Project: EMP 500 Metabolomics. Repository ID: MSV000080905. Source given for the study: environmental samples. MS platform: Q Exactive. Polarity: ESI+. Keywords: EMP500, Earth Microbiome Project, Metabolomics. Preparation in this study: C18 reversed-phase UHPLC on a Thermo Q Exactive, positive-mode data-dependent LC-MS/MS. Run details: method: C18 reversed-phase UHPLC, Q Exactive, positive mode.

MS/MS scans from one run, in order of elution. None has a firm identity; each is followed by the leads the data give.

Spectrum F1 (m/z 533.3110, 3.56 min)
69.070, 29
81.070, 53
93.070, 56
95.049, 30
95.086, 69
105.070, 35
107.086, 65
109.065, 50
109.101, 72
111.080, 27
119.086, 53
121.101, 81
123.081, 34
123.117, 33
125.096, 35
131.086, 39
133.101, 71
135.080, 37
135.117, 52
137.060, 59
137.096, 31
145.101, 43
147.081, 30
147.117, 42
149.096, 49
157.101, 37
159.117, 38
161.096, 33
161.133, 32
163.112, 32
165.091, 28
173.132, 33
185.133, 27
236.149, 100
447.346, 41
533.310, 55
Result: Ion formula probably C30H45O8+.
Peaks: 533.310 = precursor; 185.133 = C14H17+; 173.132 = C13H17+; 165.091 = C10H13O2+; 163.112 = C11H15O+; 161.133 = C12H17+; 161.096 = C11H13O+; 157.101 = C12H13+; 149.096 = C10H13O+; 147.081 = C10H11O+; 137.096 = C9H13O+; 137.060 = C8H9O2+; 135.117 = C10H15+; 135.080 = C9H11O+; 125.096 = C8H13O+; 123.117 = C9H15+; 123.081 = C8H11O+; 119.086 = C9H11+; 111.080 = C7H11O+; 109.101 = C8H13+; 109.065 = C7H9O+; 107.086 = C8H11+; 105.070 = C8H9+; 95.086 = C7H11+; 95.049 = C6H7O+; 93.070 = C7H9+; 81.070 = C6H9+; 69.070 = C5H9+

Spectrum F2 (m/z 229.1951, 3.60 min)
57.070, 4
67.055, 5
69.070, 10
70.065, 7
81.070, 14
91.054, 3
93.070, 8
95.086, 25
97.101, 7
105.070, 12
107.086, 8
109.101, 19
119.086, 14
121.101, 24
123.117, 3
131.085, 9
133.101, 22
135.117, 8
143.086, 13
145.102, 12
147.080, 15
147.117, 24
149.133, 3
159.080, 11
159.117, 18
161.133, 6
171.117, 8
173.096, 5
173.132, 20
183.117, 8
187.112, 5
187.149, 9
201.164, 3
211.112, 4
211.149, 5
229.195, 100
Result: Mass differences fit C2H4 to 201.164, C3H6 to 187.149, C4H8 to 173.132, C5H8 to 161.133. Fragments with one fitting formula: 173.132 C13H17+, 171.117 C13H15+, 161.133 C12H17+, 149.133 C11H17+, 143.086 C11H11+, 135.117 C10H15+, 123.117 C9H15+, 119.086 C9H11+, 109.101 C8H13+, 107.086 C8H11+, 105.070 C8H9+, 97.101 C7H13+, 95.086 C7H11+, 93.070 C7H9+, 91.054 C7H7+, 81.070 C6H9+, 69.070 C5H9+, 67.055 C5H7+, 57.070 C4H9+. No formula scored well. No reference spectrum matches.

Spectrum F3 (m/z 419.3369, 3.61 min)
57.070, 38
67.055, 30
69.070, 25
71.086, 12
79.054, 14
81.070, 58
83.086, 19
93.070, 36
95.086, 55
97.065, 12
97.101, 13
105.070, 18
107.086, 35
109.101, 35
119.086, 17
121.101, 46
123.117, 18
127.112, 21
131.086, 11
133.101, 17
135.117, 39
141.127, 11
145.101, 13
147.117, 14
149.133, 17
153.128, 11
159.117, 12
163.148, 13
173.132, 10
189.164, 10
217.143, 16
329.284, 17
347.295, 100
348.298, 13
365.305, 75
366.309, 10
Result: Ion formula probably C23H47O6+. This ion alone may not settle the call.
Peaks: 365.305 = C23H41O3+ (3 H2O lost); 347.295 = C23H39O2+ (H8O4 lost); 329.284 = C23H37O+ (H10O5 lost); 217.143 = C11H21O4+; 189.164 = C14H21+; 173.132 = C13H17+; 163.148 = C12H19+; 153.128 = C10H17O+; 149.133 = C11H17+; 141.127 = C9H17O+; 135.117 = C10H15+; 127.112 = C8H15O+; 123.117 = C9H15+; 119.086 = C9H11+; 109.101 = C8H13+; 107.086 = C8H11+; 105.070 = C8H9+; 97.101 = C7H13+; 97.065 = C6H9O+; 95.086 = C7H11+; 93.070 = C7H9+; 83.086 = C6H11+; 81.070 = C6H9+; 79.054 = C6H7+; 71.086 = C5H11+; 69.070 = C5H9+; 67.055 = C5H7+; 57.070 = C4H9+

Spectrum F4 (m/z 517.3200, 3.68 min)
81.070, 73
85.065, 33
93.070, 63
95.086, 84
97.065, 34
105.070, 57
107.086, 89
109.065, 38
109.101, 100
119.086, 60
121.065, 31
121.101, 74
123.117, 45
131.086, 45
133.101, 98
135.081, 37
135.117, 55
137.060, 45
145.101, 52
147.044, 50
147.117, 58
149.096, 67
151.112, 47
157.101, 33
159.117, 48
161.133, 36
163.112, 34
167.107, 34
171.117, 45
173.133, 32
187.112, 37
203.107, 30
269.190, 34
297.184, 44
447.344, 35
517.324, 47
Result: Ion formula probably C27H49O7S+. This ion alone may not settle the call.
Peaks: 517.324 = precursor; 269.190 = C19H25O+; 203.107 = C13H15O2+; 187.112 = C13H15O+; 173.133 = C13H17+; 171.117 = C13H15+; 167.107 = C10H15O2+; 163.112 = C11H15O+; 161.133 = C12H17+; 157.101 = C12H13+; 151.112 = C10H15O+; 149.096 = C10H13O+; 147.044 = C9H7O2+; 137.060 = C8H9O2+; 135.117 = C10H15+; 135.081 = C9H11O+; 123.117 = C9H15+; 121.065 = C8H9O+; 119.086 = C9H11+; 109.101 = C8H13+; 109.065 = C7H9O+; 107.086 = C8H11+; 105.070 = C8H9+; 97.065 = C6H9O+; 95.086 = C7H11+; 93.070 = C7H9+; 85.065 = C5H9O+; 81.070 = C6H9+

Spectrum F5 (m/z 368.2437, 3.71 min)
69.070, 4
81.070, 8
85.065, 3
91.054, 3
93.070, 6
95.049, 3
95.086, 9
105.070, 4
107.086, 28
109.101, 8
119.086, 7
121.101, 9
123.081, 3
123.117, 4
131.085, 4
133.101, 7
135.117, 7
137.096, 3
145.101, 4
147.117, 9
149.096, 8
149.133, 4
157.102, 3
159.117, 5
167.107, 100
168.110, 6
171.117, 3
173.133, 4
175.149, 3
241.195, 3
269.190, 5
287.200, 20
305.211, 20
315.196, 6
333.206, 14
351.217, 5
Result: The ion is C20H34NO5+. A better scan would help confirm this.
Peaks: 351.217 = C20H31O5+ (NH3 lost); 333.206 = C20H29O4+ (H2O + NH3 lost); 315.196 = C20H27O3+ (2 H2O + NH3 lost); 305.211 = C19H29O3+ (CH5NO2 lost); 287.200 = C19H27O2+ (CH7NO3 lost); 269.190 = C19H25O+ (CH9NO4 lost); 173.133 = C13H17+; 167.107 = C10H15O2+; 149.096 = C10H13O+; 135.117 = C10H15+; 123.117 = C9H15+; 119.086 = C9H11+; 109.101 = C8H13+; 107.086 = C8H11+; 105.070 = C8H9+; 95.086 = C7H11+; 93.070 = C7H9+; 81.070 = C6H9+

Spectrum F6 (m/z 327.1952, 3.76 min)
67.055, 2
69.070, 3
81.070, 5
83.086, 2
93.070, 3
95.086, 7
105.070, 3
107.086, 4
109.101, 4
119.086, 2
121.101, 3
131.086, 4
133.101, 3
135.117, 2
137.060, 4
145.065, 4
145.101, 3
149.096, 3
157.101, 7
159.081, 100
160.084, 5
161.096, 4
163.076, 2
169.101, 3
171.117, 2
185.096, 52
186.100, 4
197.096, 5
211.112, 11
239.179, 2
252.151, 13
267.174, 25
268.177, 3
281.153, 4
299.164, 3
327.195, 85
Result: Likely formula C21H26O3 ([M+H]+, ion C21H27O3+).
Structure candidates for C21H26O3 [M+H]+, most likely first: COC(=O)C1(C)CCCC2(C)c3ccc(C=CC=O)cc3CCC12 (0.07); C=C(C)c1ccc2c(c1)C(=O)CC1C(C)(C(=O)OC)CCCC21C (in silico) (0.06); none of these (0.87)
Peaks: 327.195 = precursor; 267.174 = C19H23O+ (C2H4O2 lost); 252.151 = C18H20O+•; 211.112 = C15H15O+; 197.096 = C14H13O+; 185.096 = C13H13O+; 161.096 = C11H13O+; 159.081 = C11H11O+; 157.101 = C12H13+; 145.065 = C10H9O+; 137.060 = C8H9O2+; 109.101 = C8H13+; 107.086 = C8H11+; 95.086 = C7H11+; 81.070 = C6H9+

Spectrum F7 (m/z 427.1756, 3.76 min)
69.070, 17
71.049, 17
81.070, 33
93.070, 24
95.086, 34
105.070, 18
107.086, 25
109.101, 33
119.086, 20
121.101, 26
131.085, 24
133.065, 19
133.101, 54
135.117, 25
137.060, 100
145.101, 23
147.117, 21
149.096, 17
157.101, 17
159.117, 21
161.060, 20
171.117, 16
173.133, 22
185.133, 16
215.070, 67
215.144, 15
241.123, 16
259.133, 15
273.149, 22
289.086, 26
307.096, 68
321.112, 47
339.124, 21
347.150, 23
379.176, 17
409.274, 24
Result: Ion formula probably C24H27O7+.
Structure candidates for C24H26O7 [M+H]+, most likely first: CCCC(=O)OCC1c2cc(C=CC=O)cc(OC)c2OC1c1ccc(O)c(OC)c1 (in silico) (0.12); none of these (0.88)
Peaks: 347.150 = C19H23O6+ (C5H4O lost); 339.124 = C20H19O5+ (C4H8O2 lost); 321.112 = C20H17O4+; 307.096 = C19H15O4+; 273.149 = C17H21O3+; 259.133 = C16H19O3+; 241.123 = C16H17O2+; 215.144 = C15H19O+; 215.070 = C13H11O3+; 185.133 = C14H17+; 173.133 = C13H17+; 171.117 = C13H15+; 161.060 = C10H9O2+; 157.101 = C12H13+; 149.096 = C10H13O+; 137.060 = C8H9O2+; 135.117 = C10H15+; 133.065 = C9H9O+; 119.086 = C9H11+; 109.101 = C8H13+; 107.086 = C8H11+; 105.070 = C8H9+; 95.086 = C7H11+; 93.070 = C7H9+; 81.070 = C6H9+; 71.049 = C4H7O+; 69.070 = C5H9+

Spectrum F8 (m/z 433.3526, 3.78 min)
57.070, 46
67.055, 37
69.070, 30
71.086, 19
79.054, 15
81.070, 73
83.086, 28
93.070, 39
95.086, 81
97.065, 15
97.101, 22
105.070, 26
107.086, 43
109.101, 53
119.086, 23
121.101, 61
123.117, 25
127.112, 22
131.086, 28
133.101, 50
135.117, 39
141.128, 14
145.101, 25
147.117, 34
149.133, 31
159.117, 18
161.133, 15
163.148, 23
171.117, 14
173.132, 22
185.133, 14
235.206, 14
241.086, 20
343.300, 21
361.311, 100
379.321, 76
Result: Likely formula C24H48O6 ([M+H]+, ion C24H49O6+).
Structure candidates for C24H48O6 [M+H]+, most likely first: CCCCCCCC(O)C(O)CCC(O)C(O)CCCCCCCCCCC(=O)O (in silico) (0.06); Tetrasclerol F, CCCCCCCCCC(O)C(O)CCC(O)C(O)CCCCCCCCC(=O)O (0.04); none of these (0.90)
Peaks: 379.321 = C24H43O3+ (3 H2O lost); 361.311 = C24H41O2+ (H8O4 lost); 343.300 = C24H39O+ (H10O5 lost); 235.206 = C16H27O+; 185.133 = C14H17+; 173.132 = C13H17+; 171.117 = C13H15+; 163.148 = C12H19+; 161.133 = C12H17+; 149.133 = C11H17+; 141.128 = C9H17O+; 135.117 = C10H15+; 127.112 = C8H15O+; 123.117 = C9H15+; 119.086 = C9H11+; 109.101 = C8H13+; 107.086 = C8H11+; 105.070 = C8H9+; 97.101 = C7H13+; 97.065 = C6H9O+; 95.086 = C7H11+; 93.070 = C7H9+; 83.086 = C6H11+; 81.070 = C6H9+; 79.054 = C6H7+; 71.086 = C5H11+; 69.070 = C5H9+; 67.055 = C5H7+; 57.070 = C4H9+

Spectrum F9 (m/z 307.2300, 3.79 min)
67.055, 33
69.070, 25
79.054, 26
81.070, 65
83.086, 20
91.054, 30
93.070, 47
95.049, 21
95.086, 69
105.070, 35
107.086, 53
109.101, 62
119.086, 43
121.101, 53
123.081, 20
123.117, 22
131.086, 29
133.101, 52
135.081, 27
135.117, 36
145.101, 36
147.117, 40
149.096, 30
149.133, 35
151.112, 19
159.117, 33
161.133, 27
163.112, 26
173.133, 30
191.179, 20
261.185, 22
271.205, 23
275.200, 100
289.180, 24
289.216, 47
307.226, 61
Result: Fragments with one fitting formula: 107.086 C8H11+, 105.070 C8H9+, 95.086 C7H11+, 95.049 C6H7O+, 93.070 C7H9+, 91.054 C7H7+, 83.086 C6H11+, 81.070 C6H9+, 79.054 C6H7+, 69.070 C5H9+, 67.055 C5H7+. No formula scored well. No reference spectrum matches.

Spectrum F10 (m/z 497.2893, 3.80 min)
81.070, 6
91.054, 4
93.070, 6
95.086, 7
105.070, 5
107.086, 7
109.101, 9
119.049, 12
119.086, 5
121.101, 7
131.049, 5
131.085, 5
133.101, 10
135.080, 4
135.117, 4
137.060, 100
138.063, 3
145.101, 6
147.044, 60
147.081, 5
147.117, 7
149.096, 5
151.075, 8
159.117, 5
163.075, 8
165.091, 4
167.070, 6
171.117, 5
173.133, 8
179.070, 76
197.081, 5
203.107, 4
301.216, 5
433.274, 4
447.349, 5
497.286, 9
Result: Ion formula probably C30H41O6+.
Peaks: 497.286 = precursor; 301.216 = C20H29O2+; 197.081 = C10H13O4+; 179.070 = C10H11O3+; 173.133 = C13H17+; 171.117 = C13H15+; 167.070 = C9H11O3+; 163.075 = C10H11O2+; 151.075 = C9H11O2+; 149.096 = C10H13O+; 147.081 = C10H11O+; 147.044 = C9H7O2+; 137.060 = C8H9O2+; 135.117 = C10H15+; 131.049 = C9H7O+; 119.086 = C9H11+; 119.049 = C8H7O+; 109.101 = C8H13+; 107.086 = C8H11+; 105.070 = C8H9+; 95.086 = C7H11+; 93.070 = C7H9+; 81.070 = C6H9+

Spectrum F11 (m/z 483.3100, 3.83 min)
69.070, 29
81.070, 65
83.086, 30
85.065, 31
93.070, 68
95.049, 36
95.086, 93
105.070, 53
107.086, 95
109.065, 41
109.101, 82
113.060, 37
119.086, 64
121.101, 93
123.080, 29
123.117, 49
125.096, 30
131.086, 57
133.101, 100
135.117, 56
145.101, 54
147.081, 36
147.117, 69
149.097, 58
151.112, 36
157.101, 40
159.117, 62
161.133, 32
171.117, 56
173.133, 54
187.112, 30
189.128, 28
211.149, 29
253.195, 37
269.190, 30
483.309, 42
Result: Ion formula probably C28H44NaO5+. This ion alone may not settle the call.
Peaks: 483.309 = precursor; 269.190 = C19H25O+; 253.195 = C19H25+; 211.149 = C16H19+; 189.128 = C13H17O+; 187.112 = C13H15O+; 173.133 = C13H17+; 171.117 = C13H15+; 161.133 = C12H17+; 157.101 = C12H13+; 151.112 = C10H15O+; 149.097 = C10H13O+; 147.081 = C10H11O+; 135.117 = C10H15+; 125.096 = C8H13O+; 123.117 = C9H15+; 123.080 = C8H11O+; 119.086 = C9H11+; 113.060 = C6H9O2+; 109.101 = C8H13+; 109.065 = C7H9O+; 107.086 = C8H11+; 105.070 = C8H9+; 95.086 = C7H11+; 95.049 = C6H7O+; 93.070 = C7H9+; 85.065 = C5H9O+; 83.086 = C6H11+; 81.070 = C6H9+; 69.070 = C5H9+

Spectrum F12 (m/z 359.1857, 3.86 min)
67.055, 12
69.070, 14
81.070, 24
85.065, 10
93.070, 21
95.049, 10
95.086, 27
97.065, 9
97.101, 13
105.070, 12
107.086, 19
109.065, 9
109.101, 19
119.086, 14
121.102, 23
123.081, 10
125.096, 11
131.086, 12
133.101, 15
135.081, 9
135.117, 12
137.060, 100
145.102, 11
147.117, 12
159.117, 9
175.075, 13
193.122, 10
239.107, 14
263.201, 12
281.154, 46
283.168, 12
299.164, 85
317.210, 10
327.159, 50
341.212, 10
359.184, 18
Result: Ion formula probably C21H27O5+.
Peaks: 359.184 = precursor; 327.159 = C20H23O4+ (CH4O lost); 299.164 = C19H23O3+ (C2H4O2 lost); 283.168 = C19H23O2+ (C2H4O3 lost); 281.154 = C19H21O2+ (C2H6O3 lost); 239.107 = C16H15O2+; 193.122 = C12H17O2+; 175.075 = C11H11O2+; 137.060 = C8H9O2+; 135.117 = C10H15+; 135.081 = C9H11O+; 125.096 = C8H13O+; 123.081 = C8H11O+; 119.086 = C9H11+; 109.101 = C8H13+; 109.065 = C7H9O+; 107.086 = C8H11+; 105.070 = C8H9+; 97.101 = C7H13+; 97.065 = C6H9O+; 95.086 = C7H11+; 95.049 = C6H7O+; 93.070 = C7H9+; 85.065 = C5H9O+; 81.070 = C6H9+; 69.070 = C5H9+; 67.055 = C5H7+

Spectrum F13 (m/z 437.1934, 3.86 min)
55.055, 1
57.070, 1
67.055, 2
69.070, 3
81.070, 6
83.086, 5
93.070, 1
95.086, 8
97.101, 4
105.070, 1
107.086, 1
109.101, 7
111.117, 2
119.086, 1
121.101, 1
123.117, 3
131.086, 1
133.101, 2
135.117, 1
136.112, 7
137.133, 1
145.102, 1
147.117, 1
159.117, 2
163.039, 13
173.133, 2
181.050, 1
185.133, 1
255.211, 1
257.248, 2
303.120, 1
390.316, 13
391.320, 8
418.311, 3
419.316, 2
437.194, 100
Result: Likely formula C21H34O7 ([M+K]+, ion C21H34KO7+). A better scan would help confirm this.
Peaks: 437.194 = precursor; 303.120 = C12H24KO6+; 255.211 = C19H27+; 185.133 = C14H17+; 181.050 = C9H9O4+; 173.133 = C13H17+; 163.039 = C9H7O3+; 137.133 = C10H17+; 135.117 = C10H15+; 123.117 = C9H15+; 119.086 = C9H11+; 111.117 = C8H15+; 109.101 = C8H13+; 107.086 = C8H11+; 105.070 = C8H9+; 97.101 = C7H13+; 95.086 = C7H11+; 93.070 = C7H9+; 83.086 = C6H11+; 81.070 = C6H9+; 69.070 = C5H9+; 67.055 = C5H7+; 57.070 = C4H9+; 55.055 = C4H7+

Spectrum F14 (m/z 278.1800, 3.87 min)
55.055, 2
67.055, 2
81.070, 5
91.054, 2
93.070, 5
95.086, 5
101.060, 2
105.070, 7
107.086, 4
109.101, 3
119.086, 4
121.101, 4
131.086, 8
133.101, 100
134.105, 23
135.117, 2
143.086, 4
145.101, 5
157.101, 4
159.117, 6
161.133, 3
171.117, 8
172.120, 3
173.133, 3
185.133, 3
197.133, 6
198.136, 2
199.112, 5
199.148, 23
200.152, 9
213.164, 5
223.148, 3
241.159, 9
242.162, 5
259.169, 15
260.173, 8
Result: No formula scored well. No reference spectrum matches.

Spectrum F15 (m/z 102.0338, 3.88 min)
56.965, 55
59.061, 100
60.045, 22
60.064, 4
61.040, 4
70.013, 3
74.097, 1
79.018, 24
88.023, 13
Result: No formula scored well. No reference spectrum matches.

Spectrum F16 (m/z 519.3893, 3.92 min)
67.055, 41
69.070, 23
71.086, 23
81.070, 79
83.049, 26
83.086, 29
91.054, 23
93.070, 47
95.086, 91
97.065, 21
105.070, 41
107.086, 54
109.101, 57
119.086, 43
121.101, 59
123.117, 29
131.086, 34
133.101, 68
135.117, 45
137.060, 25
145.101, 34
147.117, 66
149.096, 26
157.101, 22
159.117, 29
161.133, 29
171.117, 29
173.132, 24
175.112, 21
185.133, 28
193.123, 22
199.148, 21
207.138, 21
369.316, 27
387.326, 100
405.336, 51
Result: Candidate ion formulas, none certain: C28H55O8+ (100% of fragment height). Top candidate: [M+H]+ of C28H54O8. Assuming C28H55O8+: assigned ions: 405.336 C26H45O3+, 387.326 C26H43O2+, 369.316 C26H41O+, 207.138 C13H19O2+, 199.148 C15H19+, 193.123 C12H17O2+, 185.133 C14H17+, 175.112 C12H15O+, 173.132 C13H17+, 171.117 C13H15+, 161.133 C12H17+, 157.101 C12H13+, 149.096 C10H13O+, 137.060 C8H9O2+, 135.117 C10H15+, 123.117 C9H15+, 119.086 C9H11+, 109.101 C8H13+, 107.086 C8H11+, 105.070 C8H9+, 97.065 C6H9O+, 95.086 C7H11+, 93.070 C7H9+, 91.054 C7H7+, 83.086 C6H11+, 83.049 C5H7O+, 81.070 C6H9+, 71.086 C5H11+, 69.070 C5H9+, 67.055 C5H7+. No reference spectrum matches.
